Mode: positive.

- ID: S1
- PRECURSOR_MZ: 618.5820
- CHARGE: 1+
70.9589 | 10% / 70.9630 | 66% /
75.8853 | 4% / 95.0863 | 6% "C7H11+" /
128.9512 | 5% / 135.1167 | 6% "C10H15+" /
246.9024 | 5% / 262.2530 | 100% "C18H32N+" /
264.2696 | 27% "C18H34N+" / 280.2639 | 11% "C18H34NO+" /
365.6542 | 5% / 461.0529 | 5% /
579.4858 | 6% / 600.5732 | 59% "C40H74NO2+" /
618.5828 | 93% "C40H76NO3+ precursor"
$$$$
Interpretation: A weak lead: Cer 40:3;O2, C40H75NO3, [M+H]+. (p = 0.64). Eluted at 19.3 min.

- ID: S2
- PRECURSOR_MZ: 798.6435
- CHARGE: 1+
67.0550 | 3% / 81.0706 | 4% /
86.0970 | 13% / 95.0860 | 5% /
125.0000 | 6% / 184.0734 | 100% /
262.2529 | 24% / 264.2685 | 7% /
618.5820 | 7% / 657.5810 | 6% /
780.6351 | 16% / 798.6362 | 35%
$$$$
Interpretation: Losses from the precursor: H2O to 780.6351. By mass alone: 86.0970 C5H12N+. Eluted at 19.3 min.

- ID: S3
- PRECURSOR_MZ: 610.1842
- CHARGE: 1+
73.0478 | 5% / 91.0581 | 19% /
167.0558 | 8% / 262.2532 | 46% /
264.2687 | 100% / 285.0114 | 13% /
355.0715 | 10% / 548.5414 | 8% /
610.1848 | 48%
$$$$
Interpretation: Likely siloxane background ion. This scan alone may not settle the call. (p = 0.93). Eluted at 19.4 min.

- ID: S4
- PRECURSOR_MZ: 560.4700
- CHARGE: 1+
55.0188 | 36% "C3H3O+" / 73.0290 | 3% /
89.0062 | 30% "C3H5OS+" / 115.0217 | 25% "C5H7OS+" /
143.0163 | 51% "C6H7O2S+" / 329.2144 | 8% /
357.2462 | 11% / 543.4445 | 100% "C32H63O4S+"
$$$$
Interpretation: [M+NH4]+ of C32H62O4S; a weak lead is dodecyl 3-(3-oxo-3-tetradecoxypropyl)sulfanylpropanoate, CCCCCCCCCCCCCCOC(=O)CCSCCC(=O)OCCCCCCCCCCCC or something close to it. (p = 0.64). Eluted at 19.4 min.
Chance of each structure for C32H62O4S [M+NH4]+: dodecyl 3-(3-oxo-3-tetradecoxypropyl)sulfanylpropanoate, CCCCCCCCCCCCCCOC(=O)CCSCCC(=O)OCCCCCCCCCCCC: 0.64; tridecyl 3-(3-oxo-3-tridecoxypropyl)sulfanylpropanoate, CCCCCCCCCCCCCOC(=O)CCSCCC(=O)OCCCCCCCCCCCCC: 0.03; something else: 0.33

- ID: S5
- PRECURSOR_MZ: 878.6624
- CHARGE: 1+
86.0970 | 15% "C5H12N+" / 124.9999 | 7% "C2H6O4P+" /
184.0734 | 100% / 878.6633 | 40% "C51H93NO8P+ precursor"
$$$$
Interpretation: Tentative composition C51H93NO8P+. Eluted at 19.4 min.

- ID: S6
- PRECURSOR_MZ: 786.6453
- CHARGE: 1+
81.0705 | 3% / 95.0860 | 3% /
184.0733 | 7% / 250.2529 | 6% /
252.2685 | 21% / 264.2686 | 100% "C18H34N+" /
282.2791 | 9% "C18H36NO+" / 588.5717 | 4% "C39H74NO2+" /
606.5818 | 19% / 624.5922 | 3% /
768.6349 | 48% "C45H86NO8+"
$$$$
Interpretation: Likely the lipid HexCer 39:1;O3 (C45H87NO9, [M+H]+). (p = 0.70). Eluted at 19.4 min.

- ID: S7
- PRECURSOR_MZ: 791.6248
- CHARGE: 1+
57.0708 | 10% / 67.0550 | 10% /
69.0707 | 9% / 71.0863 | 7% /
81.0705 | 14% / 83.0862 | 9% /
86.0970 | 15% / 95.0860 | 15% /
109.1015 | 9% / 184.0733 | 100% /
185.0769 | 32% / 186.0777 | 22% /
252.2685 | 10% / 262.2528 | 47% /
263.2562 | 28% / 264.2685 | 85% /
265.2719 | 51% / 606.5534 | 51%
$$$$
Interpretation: By mass alone: 109.1015 C8H13+, 95.0860 C7H11+, 86.0970 C5H12N+, 83.0862 C6H11+, 81.0705 C6H9+, 71.0863 C5H11+, 69.0707 C5H9+, 67.0550 C5H7+, 57.0708 C4H9+. Eluted at 19.4 min.

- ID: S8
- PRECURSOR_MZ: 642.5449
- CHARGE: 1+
67.0552 | 8% "C5H7+" / 70.9762 | 6% /
70.9806 | 9% / 79.0550 | 10% "C6H7+" /
81.0705 | 8% "C6H9+" / 91.0545 | 9% "C7H7+" /
93.0705 | 13% "C7H9+" / 95.0863 | 6% "C7H11+" /
105.0704 | 7% "C8H9+" / 107.0862 | 4% "C8H11+" /
119.0862 | 6% "C9H11+" / 131.0859 | 6% "C10H11+" /
145.1018 | 4% "C11H13+" / 240.2679 | 14% /
385.2737 | 100% "C25H37O3+"
$$$$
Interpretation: Tentative composition C41H72NO4+. Eluted at 19.4 min.

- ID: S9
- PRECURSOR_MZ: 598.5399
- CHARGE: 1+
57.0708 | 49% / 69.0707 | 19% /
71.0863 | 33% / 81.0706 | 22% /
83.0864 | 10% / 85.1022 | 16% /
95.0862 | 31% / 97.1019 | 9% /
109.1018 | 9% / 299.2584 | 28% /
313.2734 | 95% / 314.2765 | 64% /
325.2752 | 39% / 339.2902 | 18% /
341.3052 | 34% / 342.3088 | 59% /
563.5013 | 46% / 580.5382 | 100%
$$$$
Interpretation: Composition C36H72NO5+; not identified further. Eluted at 19.4 min.

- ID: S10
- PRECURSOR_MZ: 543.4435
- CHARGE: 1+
55.0188 | 100% "C3H3O+" / 73.0292 | 12% "C3H5O2+" /
89.0061 | 54% "C3H5OS+" / 115.0214 | 46% "C5H7OS+" /
125.1243 | 3% / 127.9425 | 3% /
143.0162 | 94% "C6H7O2S+" / 176.7989 | 3% /
224.1395 | 3% / 233.2300 | 3% /
329.2151 | 64% "C18H33O3S+" / 337.9630 | 4% /
347.2246 | 12% / 357.2459 | 71% "C20H37O3S+" /
450.2231 | 4% / 543.4451 | 99% "C32H63O4S+ precursor"
$$$$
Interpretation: [M+H]+ of C32H62O4S; a weak lead is dodecyl 3-(3-oxo-3-tetradecoxypropyl)sulfanylpropanoate, CCCCCCCCCCCCCCOC(=O)CCSCCC(=O)OCCCCCCCCCCCC or something close to it. (p = 0.68). Eluted at 19.4 min.
Chance of each structure for C32H62O4S [M+H]+: dodecyl 3-(3-oxo-3-tetradecoxypropyl)sulfanylpropanoate, CCCCCCCCCCCCCCOC(=O)CCSCCC(=O)OCCCCCCCCCCCC: 0.68; something else: 0.32

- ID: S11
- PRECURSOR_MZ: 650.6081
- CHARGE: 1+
67.0550 | 4% "C5H7+" / 81.0709 | 4% "C6H9+" /
109.1017 | 3% / 252.2675 | 24% /
264.2690 | 100% "C18H34N+" / 282.2800 | 6% "C18H36NO+" /
565.2014 | 4% / 614.5861 | 12% /
619.9448 | 4% / 632.5984 | 96% "C41H78NO3+"
$$$$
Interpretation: A weak lead: Cer 41:2;O3, C41H79NO4, [M+H]+. (p = 0.51). Eluted at 19.4 min.

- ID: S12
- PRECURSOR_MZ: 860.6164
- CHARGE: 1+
67.0550 | 18% "C5H7+" / 69.0707 | 17% "C5H9+" /
71.0646 | 8% / 79.0549 | 15% "C6H7+" /
81.0706 | 18% "C6H9+" / 83.0862 | 16% "C6H11+" /
91.0546 | 18% "C7H7+" / 93.0704 | 14% "C7H9+" /
95.0861 | 20% "C7H11+" / 97.1018 | 14% "C7H13+" /
105.0702 | 8% "C8H9+" / 109.1016 | 11% "C8H13+" /
117.0703 | 8% "C9H9+" / 119.0857 | 8% "C9H11+" /
131.0856 | 9% "C10H11+" / 184.0734 | 35% /
719.5977 | 66% / 860.6169 | 100% "C50H87NO8P+ precursor"
$$$$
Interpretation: Tentative composition C50H87NO8P+. (p = 0.85). Eluted at 19.4 min.

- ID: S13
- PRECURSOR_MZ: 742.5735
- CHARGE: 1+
55.0552 | 11% "C4H7+" / 57.0709 | 8% "C4H9+" /
67.0551 | 21% "C5H7+" / 69.0707 | 22% "C5H9+" /
81.0706 | 30% "C6H9+" / 83.0862 | 20% "C6H11+" /
93.0704 | 10% "C7H9+" / 95.0861 | 32% "C7H11+" /
97.1017 | 17% "C7H13+" / 109.1015 | 17% "C8H13+" /
121.1014 | 14% "C9H13+" / 280.3000 | 10% "C19H38N+" /
353.3049 | 19% "C20H42NaO3+" / 365.3050 | 28% /
378.2768 | 26% / 390.2767 | 16% /
601.5557 | 20% "C38H74NaO3+" / 742.5747 | 100% "C40H82NNaO7P+ precursor"
$$$$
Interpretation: Tentative composition C40H82NNaO7P+. This ion alone may not settle the call. (p = 0.71). Eluted at 19.4 min.

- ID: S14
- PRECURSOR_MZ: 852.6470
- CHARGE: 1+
86.0970 | 13% "C5H12N+" / 125.0000 | 6% "C2H6O4P+" /
184.0735 | 100% / 852.6484 | 38% "C49H91NO8P+ precursor"
$$$$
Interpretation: Tentative composition C49H91NO8P+. (p = 0.83). Eluted at 19.4 min.

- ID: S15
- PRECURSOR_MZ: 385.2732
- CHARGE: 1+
57.0343 | 3% "C3H5O+" / 67.0551 | 14% "C5H7+" /
70.9673 | 17% / 70.9715 | 10% /
79.0550 | 8% "C6H7+" / 81.0705 | 11% "C6H9+" /
91.0549 | 16% "C7H7+" / 93.0705 | 14% "C7H9+" /
95.0861 | 10% "C7H11+" / 97.0657 | 4% "C6H9O+" /
105.0706 | 4% "C8H9+" / 107.0859 | 3% "C8H11+" /
109.0651 | 4% "C7H9O+" / 119.0862 | 3% "C9H11+" /
131.0859 | 4% "C10H11+" / 145.1014 | 3% "C11H13+" /
229.2099 | 2% / 385.2740 | 100% "C25H37O3+ precursor"
$$$$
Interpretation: Composition C25H37O3+; not identified further. (p = 0.98). Eluted at 19.4 min.

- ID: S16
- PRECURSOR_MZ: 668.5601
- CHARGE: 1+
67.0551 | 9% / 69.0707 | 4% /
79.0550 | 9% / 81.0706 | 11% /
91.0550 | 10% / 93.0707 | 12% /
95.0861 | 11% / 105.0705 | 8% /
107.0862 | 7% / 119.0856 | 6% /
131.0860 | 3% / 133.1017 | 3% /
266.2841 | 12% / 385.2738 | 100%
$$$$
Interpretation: Tentative formulas, best first: C43H74NO4+ (89% of fragment height). The first would be C43H70O4 as [M+NH4]+. Assuming C43H74NO4+: fragment formulas: 385.2738 C25H37O3+, 119.0856 C9H11+, 107.0862 C8H11+, 105.0705 C8H9+, 95.0861 C7H11+, 93.0707 C7H9+, 91.0550 C7H7+, 81.0706 C6H9+, 79.0550 C6H7+, 67.0551 C5H7+. Eluted at 19.4 min.

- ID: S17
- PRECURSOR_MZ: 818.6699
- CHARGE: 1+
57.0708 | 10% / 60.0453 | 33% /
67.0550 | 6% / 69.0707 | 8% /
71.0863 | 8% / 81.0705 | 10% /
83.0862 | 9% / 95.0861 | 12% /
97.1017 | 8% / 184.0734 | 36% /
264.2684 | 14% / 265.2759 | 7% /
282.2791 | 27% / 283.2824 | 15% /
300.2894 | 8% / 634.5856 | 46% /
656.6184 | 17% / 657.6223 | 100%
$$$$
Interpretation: Losses from the precursor: C6H10O5 to 656.6184. By mass alone: 97.1017 C7H13+, 95.0861 C7H11+, 83.0862 C6H11+, 81.0705 C6H9+, 71.0863 C5H11+, 69.0707 C5H9+, 67.0550 C5H7+, 60.0453 C2H6NO+. Eluted at 19.4 min.

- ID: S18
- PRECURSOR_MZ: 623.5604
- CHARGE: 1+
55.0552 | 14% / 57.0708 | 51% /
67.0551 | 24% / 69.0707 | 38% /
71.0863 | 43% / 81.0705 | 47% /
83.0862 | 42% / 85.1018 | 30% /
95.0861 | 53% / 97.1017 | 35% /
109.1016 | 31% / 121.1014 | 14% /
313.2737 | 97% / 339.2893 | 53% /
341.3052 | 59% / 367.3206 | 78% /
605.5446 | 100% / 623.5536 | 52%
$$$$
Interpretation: By mass alone: 121.1014 C9H13+, 109.1016 C8H13+, 97.1017 C7H13+, 95.0861 C7H11+, 85.1018 C6H13+, 83.0862 C6H11+, 81.0705 C6H9+, 71.0863 C5H11+, 69.0707 C5H9+, 67.0551 C5H7+, 57.0708 C4H9+. Eluted at 19.4 min.

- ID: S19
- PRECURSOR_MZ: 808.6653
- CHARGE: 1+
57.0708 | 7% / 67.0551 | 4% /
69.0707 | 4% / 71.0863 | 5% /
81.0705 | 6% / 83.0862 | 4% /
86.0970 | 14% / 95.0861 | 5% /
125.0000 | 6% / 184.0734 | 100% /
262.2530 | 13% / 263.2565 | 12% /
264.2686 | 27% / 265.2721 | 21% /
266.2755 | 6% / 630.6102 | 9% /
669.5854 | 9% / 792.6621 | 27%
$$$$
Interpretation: By mass alone: 95.0861 C7H11+, 86.0970 C5H12N+, 81.0705 C6H9+, 71.0863 C5H11+, 57.0708 C4H9+. Eluted at 19.4 min.

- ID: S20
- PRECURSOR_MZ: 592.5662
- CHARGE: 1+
82.0658 | 4% / 95.0862 | 4% /
250.2531 | 8% "C17H32N+" / 252.2685 | 4% /
262.2530 | 90% "C18H32N+" / 264.2686 | 20% "C18H34N+" /
280.2639 | 10% "C18H34NO+" / 290.2842 | 16% "C20H36N+" /
556.5456 | 4% / 574.5557 | 100% "C38H72NO2+" /
592.5663 | 25% "C38H74NO3+ precursor"
$$$$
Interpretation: A weak lead: Cer 38:2;O2, C38H73NO3, [M+H]+. (p = 0.58). Eluted at 19.4 min.

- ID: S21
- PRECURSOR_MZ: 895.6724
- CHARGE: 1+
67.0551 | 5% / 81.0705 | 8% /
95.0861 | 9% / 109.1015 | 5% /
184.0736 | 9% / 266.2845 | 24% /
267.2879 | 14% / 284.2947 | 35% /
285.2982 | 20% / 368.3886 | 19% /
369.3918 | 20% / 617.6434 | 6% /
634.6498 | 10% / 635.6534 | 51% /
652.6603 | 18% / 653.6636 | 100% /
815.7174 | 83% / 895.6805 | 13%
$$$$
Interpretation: A weak lead: SHexCer 42:0;O2, C48H95NO11S, [M+H]+. What was isolated is the M+1 isotope of that ion. (p = 0.57). Eluted at 19.4 min.

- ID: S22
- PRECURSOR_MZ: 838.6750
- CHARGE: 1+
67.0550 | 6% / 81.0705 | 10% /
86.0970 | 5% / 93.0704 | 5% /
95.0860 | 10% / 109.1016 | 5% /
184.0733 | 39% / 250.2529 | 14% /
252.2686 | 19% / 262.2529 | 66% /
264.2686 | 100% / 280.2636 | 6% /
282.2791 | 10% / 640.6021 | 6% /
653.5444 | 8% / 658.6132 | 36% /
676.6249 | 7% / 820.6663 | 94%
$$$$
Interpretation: Losses from the precursor: H2O to 820.6663, C6H12O6 to 658.6132. By mass alone: 109.1016 C8H13+, 95.0860 C7H11+, 86.0970 C5H12N+, 81.0705 C6H9+, 67.0550 C5H7+. Eluted at 19.4 min.

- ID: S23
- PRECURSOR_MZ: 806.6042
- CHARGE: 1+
67.0551 | 24% "C5H7+" / 69.0707 | 11% "C5H9+" /
79.0549 | 16% "C6H7+" / 81.0705 | 26% "C6H9+" /
86.0970 | 13% "C5H12N+" / 91.0548 | 14% "C7H7+" /
93.0704 | 18% "C7H9+" / 95.0860 | 21% "C7H11+" /
107.0860 | 10% "C8H11+" / 119.0858 | 10% "C9H11+" /
121.1013 | 10% "C9H13+" / 184.0734 | 100% /
185.0769 | 22% / 389.3051 | 19% "C25H41O3+" /
390.3091 | 20% / 418.3071 | 23% /
419.3112 | 20% / 666.5895 | 14%
$$$$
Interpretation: Tentative composition C47H85NO7P+. This scan alone may not settle the call. (p = 0.85). Eluted at 19.5 min.

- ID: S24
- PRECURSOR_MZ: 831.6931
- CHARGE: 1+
86.0970 | 12% "C5H12N+" / 125.0000 | 6% "C2H6O4P+" /
184.0735 | 100%
$$$$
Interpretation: C47H96N2O7P+; most likely C47H95N2O7P as [M+H]+. No structure assigned. This scan alone may not settle the call. (p = 0.78). Eluted at 19.5 min.

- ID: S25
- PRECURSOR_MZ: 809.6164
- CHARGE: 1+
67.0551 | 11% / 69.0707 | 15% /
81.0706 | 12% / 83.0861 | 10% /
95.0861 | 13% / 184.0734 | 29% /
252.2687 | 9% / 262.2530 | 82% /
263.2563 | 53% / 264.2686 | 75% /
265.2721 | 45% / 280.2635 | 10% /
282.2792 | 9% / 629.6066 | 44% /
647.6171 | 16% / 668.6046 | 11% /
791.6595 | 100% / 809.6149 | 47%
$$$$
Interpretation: By mass alone: 95.0861 C7H11+, 83.0861 C6H11+, 81.0706 C6H9+, 69.0707 C5H9+, 67.0551 C5H7+. Eluted at 19.5 min.

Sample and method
Organism or sample type: Mus musculus
Instrument: Q Exactive
Study design: LC-MS/MS data from mouse whole brain lipid extracts and lipid standard mixes were acquired to support FDR-controlled metabolite annotation for imaging mass spectrometry. The runs differ mainly in collision energy and sample type (brain extract vs standard mix).
Material: whole brain
Genotype: wild type
Extract: chloroform lipid extract, 3x diluted
Method: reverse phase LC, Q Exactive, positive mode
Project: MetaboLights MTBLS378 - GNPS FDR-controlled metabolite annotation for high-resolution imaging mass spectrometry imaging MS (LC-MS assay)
Tags: GNPS Metabolomics MetaboLights
